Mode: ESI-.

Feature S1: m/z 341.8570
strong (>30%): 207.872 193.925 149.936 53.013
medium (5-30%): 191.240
Likely inorganic or metal-containing ion. RT = 183 s Collision energy 21.5.

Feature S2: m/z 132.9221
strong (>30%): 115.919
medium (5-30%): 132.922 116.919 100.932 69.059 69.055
Likely inorganic or metal-containing ion. This scan alone may not settle the call. RT = 182 s Collision energy 21.5.

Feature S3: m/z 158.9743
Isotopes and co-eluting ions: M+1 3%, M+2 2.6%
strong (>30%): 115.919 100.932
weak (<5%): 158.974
Likely inorganic or metal-containing ion. RT = 183 s Collision energy 21.5.

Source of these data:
Organism: Solanum lycopersicum
Mass spectrometer: Thermo Q Exactive Plus Orbitrap
Method: C30 reversed phase, negative mode
Material: roots
Extract: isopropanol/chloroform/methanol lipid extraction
Strain: Moneymaker
Treatment: hypoxia (48 h waterlogging)
This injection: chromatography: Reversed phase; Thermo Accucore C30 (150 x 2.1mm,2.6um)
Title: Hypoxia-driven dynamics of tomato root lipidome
